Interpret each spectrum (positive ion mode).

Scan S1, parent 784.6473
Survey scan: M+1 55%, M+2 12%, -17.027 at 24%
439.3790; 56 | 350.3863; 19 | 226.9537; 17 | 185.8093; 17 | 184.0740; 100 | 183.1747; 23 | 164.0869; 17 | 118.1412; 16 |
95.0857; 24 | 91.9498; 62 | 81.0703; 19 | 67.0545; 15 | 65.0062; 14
No annotation. Observed at 1030 s. CE 27.5.

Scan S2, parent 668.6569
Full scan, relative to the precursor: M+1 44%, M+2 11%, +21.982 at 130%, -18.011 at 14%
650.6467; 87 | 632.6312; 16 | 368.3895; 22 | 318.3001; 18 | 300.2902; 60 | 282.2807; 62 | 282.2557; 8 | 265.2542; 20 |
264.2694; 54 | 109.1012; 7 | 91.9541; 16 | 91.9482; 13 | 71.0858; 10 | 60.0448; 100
A weak lead: Cer 42:0;O3, C42H85NO4, [M+H]+. Observed at 1040 s. CE 27.5.
Peaks: m/z 650.6467 C42H84NO3+ (H2O lost); m/z 632.6312 C42H82NO2+ (2 H2O lost); m/z 368.3895 C24H50NO+; m/z 318.3001 C18H40NO3+; m/z 300.2902 C18H38NO2+; m/z 282.2807 C18H36NO+; m/z 265.2542 C18H33O+; m/z 264.2694 C18H34N+; m/z 109.1012 C8H13+; m/z 71.0858 C5H11+; m/z 60.0448 C2H6NO+

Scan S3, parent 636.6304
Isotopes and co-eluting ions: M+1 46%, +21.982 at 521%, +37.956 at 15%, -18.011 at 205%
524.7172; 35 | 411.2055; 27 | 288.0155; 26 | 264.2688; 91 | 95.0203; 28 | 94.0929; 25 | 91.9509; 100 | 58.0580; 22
Best ion formula, uncertain: C41H82NO3+. A better scan would help confirm this. Much of the strong signal is not assigned to this ion. Observed at 1043 s. CE 27.5.

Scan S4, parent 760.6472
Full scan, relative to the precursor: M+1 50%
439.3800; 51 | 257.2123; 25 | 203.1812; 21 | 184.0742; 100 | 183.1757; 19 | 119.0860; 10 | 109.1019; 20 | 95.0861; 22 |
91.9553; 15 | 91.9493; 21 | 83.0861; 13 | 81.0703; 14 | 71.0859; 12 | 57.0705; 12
No confident match or formula. Observed at 1049 s. CE 27.5.

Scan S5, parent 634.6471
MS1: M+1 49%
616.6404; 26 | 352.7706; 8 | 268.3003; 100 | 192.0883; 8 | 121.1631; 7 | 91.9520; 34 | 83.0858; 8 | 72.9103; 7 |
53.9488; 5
Neutral losses: H2O to 616.6404. Observed at 1057 s. CE 27.5.

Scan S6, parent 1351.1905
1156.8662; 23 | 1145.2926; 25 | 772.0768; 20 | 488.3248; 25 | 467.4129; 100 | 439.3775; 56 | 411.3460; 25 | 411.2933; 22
Best ion formula, uncertain: C82H160NO12+. Observed at 1062 s. CE 27.5.
Peaks: m/z 488.3248 C25H46NO8+; m/z 467.4129 C29H55O4+; m/z 439.3775 C27H51O4+; m/z 411.3460 C25H47O4+

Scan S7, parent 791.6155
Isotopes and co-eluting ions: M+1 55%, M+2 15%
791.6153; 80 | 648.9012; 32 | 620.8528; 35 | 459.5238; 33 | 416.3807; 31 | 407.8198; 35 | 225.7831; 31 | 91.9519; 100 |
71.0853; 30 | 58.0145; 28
Composition C49H84NaO6+; not identified further. A better scan would help confirm this. Much of the strong signal is not assigned to this ion. Observed at 1074 s. CE 27.5.

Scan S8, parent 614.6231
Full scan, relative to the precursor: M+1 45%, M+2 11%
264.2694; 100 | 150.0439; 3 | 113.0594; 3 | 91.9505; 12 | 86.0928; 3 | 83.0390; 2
Ion C42H80NO+, likely [M+H-2H2O]+ of C42H83NO3; structure open. A better scan would help confirm this. Observed at 1078 s. CE 27.5.
Peaks: m/z 264.2694 C18H34N+

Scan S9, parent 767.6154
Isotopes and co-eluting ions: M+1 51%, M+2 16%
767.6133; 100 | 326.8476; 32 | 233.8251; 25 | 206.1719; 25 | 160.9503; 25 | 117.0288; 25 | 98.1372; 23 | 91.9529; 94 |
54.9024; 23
Composition C47H84NaO6+; not identified further. A better scan would help confirm this. Much of the strong signal is not assigned to this ion. Observed at 1078 s. CE 27.5.

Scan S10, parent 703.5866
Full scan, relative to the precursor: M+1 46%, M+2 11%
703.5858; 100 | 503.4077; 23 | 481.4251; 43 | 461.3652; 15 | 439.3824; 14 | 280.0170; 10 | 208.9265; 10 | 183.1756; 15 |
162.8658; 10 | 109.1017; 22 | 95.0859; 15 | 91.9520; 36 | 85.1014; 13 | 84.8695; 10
Best ion formula, uncertain: C42H80NaO6+. Observed at 1089 s. CE 27.5.
Peaks: m/z 703.5858 C42H80NaO6+ (precursor); m/z 503.4077 C30H56NaO4+; m/z 461.3652 C27H50NaO4+; m/z 439.3824 C27H51O4+; m/z 183.1756 C12H23O+; m/z 109.1017 C8H13+; m/z 95.0859 C7H11+; m/z 85.1014 C6H13+

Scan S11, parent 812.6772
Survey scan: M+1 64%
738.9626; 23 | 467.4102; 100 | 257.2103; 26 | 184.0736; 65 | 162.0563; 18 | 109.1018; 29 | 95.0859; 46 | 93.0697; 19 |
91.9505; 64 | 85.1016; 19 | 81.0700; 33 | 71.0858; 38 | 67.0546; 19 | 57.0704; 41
Unknown. Observed at 1092 s. CE 27.5.

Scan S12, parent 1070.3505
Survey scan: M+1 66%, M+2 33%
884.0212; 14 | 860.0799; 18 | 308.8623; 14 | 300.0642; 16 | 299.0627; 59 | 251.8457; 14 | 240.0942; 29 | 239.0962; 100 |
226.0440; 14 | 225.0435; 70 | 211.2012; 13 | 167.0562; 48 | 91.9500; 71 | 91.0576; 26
Reads as siloxane background ion. Observed at 1099 s. CE 27.5.

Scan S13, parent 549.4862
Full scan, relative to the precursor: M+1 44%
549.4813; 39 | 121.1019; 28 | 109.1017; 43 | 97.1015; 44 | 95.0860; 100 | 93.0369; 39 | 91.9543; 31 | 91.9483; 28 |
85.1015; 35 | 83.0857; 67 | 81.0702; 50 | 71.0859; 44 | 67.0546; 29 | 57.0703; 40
Best ion formula, uncertain: C35H65O4+. Observed at 1121 s. CE 27.5.
Peaks: m/z 121.1019 C9H13+; m/z 109.1017 C8H13+; m/z 97.1015 C7H13+; m/z 95.0860 C7H11+; m/z 85.1015 C6H13+; m/z 83.0857 C6H11+; m/z 81.0702 C6H9+; m/z 71.0859 C5H11+; m/z 67.0546 C5H7+; m/z 57.0703 C4H9+

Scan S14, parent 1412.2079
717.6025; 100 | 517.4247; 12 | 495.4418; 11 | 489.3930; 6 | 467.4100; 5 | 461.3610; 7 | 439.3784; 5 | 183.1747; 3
Best ion formula, uncertain: C86H164NaO12+. Much of the strong signal is not assigned to this ion. Observed at 1124 s. CE 27.5.

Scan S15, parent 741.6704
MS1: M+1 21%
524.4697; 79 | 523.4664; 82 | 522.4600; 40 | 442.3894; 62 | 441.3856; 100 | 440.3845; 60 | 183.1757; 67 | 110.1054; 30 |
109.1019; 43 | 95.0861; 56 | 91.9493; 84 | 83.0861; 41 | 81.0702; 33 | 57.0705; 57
Unassigned. Observed at 1124 s. CE 27.5.

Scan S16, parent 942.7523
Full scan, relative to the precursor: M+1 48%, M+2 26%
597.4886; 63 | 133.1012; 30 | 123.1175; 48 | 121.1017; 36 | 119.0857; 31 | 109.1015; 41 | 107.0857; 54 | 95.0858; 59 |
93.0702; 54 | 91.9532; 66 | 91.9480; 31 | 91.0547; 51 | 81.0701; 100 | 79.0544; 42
Best ion formula, uncertain: C61H100NO6+. Observed at 1125 s. CE 27.5.
Peaks: m/z 597.4886 C39H65O4+; m/z 133.1012 C10H13+; m/z 123.1175 C9H15+; m/z 121.1017 C9H13+; m/z 119.0857 C9H11+; m/z 109.1015 C8H13+; m/z 107.0857 C8H11+; m/z 95.0858 C7H11+; m/z 93.0702 C7H9+; m/z 91.0547 C7H7+; m/z 81.0701 C6H9+; m/z 79.0544 C6H7+

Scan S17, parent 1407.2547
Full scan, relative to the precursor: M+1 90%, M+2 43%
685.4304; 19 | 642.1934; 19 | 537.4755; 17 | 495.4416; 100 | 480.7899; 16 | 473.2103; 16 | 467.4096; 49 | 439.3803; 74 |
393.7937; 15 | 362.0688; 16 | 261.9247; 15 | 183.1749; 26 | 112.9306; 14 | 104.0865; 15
Best ion formula, uncertain: C86H168NO12+. Another ion of the same compound would help confirm this. Observed at 1125 s. CE 27.5.
Peaks: m/z 495.4416 C31H59O4+; m/z 467.4096 C29H55O4+; m/z 439.3803 C27H51O4+; m/z 183.1749 C12H23O+

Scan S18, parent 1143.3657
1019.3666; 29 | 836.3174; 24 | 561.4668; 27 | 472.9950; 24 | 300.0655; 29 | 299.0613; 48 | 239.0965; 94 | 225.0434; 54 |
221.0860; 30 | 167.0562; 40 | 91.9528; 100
Reads as siloxane background ion. Observed at 1127 s. CE 27.5.

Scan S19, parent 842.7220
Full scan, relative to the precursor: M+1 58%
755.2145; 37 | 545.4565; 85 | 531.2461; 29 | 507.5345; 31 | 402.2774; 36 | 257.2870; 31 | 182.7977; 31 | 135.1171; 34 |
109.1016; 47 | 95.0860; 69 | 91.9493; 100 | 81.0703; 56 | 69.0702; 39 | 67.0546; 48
Composition C53H96NO6+; not identified further. Likely class: Glycerolipids. Observed at 1143 s. CE 27.5.
Peaks: m/z 545.4565 C35H61O4+; m/z 135.1171 C10H15+; m/z 109.1016 C8H13+; m/z 95.0860 C7H11+; m/z 81.0703 C6H9+; m/z 69.0702 C5H9+; m/z 67.0546 C5H7+

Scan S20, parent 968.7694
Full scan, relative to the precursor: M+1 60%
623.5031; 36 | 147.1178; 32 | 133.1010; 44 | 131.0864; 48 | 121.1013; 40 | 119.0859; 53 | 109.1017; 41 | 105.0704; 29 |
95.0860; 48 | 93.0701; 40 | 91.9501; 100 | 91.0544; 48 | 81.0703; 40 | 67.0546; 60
Composition C63H102NO6+; not identified further. Likely class: Glycerolipids. Observed at 1143 s. CE 27.5.
Peaks: m/z 623.5031 C41H67O4+; m/z 147.1178 C11H15+; m/z 133.1010 C10H13+; m/z 131.0864 C10H11+; m/z 121.1013 C9H13+; m/z 119.0859 C9H11+; m/z 109.1017 C8H13+; m/z 105.0704 C8H9+; m/z 95.0860 C7H11+; m/z 93.0701 C7H9+; m/z 91.0544 C7H7+; m/z 81.0703 C6H9+; m/z 67.0546 C5H7+

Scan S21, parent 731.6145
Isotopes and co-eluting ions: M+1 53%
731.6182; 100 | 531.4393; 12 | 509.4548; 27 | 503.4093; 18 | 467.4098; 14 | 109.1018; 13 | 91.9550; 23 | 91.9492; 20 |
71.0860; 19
Ion C44H84NaO6+, likely [M+Na]+ of C44H84O6; structure open. Likely class: Glycerolipids. Observed at 1146 s. CE 27.5.
Peaks: m/z 731.6182 C44H84NaO6+ (precursor); m/z 531.4393 C32H60NaO4+; m/z 503.4093 C30H56NaO4+; m/z 109.1018 C8H13+; m/z 71.0860 C5H11+

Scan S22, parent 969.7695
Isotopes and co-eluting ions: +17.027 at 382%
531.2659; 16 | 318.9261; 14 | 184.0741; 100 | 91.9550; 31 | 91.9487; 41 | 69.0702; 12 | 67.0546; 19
No confident match or formula. Observed at 1165 s. CE 27.5.

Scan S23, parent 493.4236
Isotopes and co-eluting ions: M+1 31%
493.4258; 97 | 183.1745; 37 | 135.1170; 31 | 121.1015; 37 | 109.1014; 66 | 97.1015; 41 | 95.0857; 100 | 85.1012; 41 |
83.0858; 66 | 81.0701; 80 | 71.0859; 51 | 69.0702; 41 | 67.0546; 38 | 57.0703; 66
Best ion formula, uncertain: C31H57O4+. Observed at 1170 s. CE 27.5.
Peaks: m/z 493.4258 C31H57O4+ (precursor); m/z 183.1745 C12H23O+; m/z 135.1170 C10H15+; m/z 121.1015 C9H13+; m/z 109.1014 C8H13+; m/z 97.1015 C7H13+; m/z 95.0857 C7H11+; m/z 85.1012 C6H13+; m/z 83.0858 C6H11+; m/z 81.0701 C6H9+; m/z 71.0859 C5H11+; m/z 69.0702 C5H9+; m/z 67.0546 C5H7+; m/z 57.0703 C4H9+

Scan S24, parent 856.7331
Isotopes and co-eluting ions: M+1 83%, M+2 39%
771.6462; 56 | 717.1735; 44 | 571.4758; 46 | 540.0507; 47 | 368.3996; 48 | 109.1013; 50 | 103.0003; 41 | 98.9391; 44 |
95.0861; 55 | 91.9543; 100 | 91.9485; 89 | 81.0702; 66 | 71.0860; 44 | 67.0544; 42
Best ion formula, uncertain: C54H98NO6+. This spectrum alone may not be enough to confirm it. Observed at 1170 s. CE 27.5.
Peaks: m/z 771.6462 C49H87O6+ (C5H11N lost); m/z 571.4758 C37H63O4+; m/z 109.1013 C8H13+; m/z 95.0861 C7H11+; m/z 81.0702 C6H9+; m/z 71.0860 C5H11+; m/z 67.0544 C5H7+

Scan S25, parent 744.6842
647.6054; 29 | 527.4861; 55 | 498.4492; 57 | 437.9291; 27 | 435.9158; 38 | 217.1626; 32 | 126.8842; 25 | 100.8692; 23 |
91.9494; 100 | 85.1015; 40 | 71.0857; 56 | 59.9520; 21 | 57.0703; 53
No confident match or formula. Observed at 1173 s. CE 27.5.

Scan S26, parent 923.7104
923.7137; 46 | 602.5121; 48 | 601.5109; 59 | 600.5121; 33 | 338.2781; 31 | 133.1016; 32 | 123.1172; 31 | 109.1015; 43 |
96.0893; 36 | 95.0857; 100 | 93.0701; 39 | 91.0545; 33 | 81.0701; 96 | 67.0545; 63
Best ion formula, uncertain: C59H96NaO6+. The spectrum may be mixed. Observed at 1177 s. CE 27.5.
Peaks: m/z 923.7137 C59H96NaO6+ (precursor); m/z 602.5121 C42H66O2+•; m/z 133.1016 C10H13+; m/z 123.1172 C9H15+; m/z 109.1015 C8H13+; m/z 95.0857 C7H11+; m/z 93.0701 C7H9+; m/z 91.0545 C7H7+; m/z 81.0701 C6H9+; m/z 67.0545 C5H7+

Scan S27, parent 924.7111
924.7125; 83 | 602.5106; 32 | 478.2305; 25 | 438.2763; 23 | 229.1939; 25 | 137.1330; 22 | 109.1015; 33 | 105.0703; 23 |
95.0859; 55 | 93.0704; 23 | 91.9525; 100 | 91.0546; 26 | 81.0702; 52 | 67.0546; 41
No annotation. The spectrum may be mixed. Observed at 1178 s. CE 27.5.

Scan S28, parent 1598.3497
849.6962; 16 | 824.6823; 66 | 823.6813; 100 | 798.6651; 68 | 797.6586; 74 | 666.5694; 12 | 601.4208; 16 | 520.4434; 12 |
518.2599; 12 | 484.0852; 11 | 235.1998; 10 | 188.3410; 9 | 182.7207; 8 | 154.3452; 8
Best ion formula, uncertain: C102H181O12+. Another ion of the same compound would help confirm this. Much of the strong signal is not assigned to this ion. Observed at 1180 s. CE 27.5.

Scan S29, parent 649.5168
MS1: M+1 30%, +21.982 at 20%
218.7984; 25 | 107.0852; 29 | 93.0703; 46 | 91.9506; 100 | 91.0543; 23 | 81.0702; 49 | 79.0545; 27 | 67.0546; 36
Unknown. Observed at 1183 s. CE 27.5.

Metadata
Instrument: Thermo Q Exactive Orbitrap
Sample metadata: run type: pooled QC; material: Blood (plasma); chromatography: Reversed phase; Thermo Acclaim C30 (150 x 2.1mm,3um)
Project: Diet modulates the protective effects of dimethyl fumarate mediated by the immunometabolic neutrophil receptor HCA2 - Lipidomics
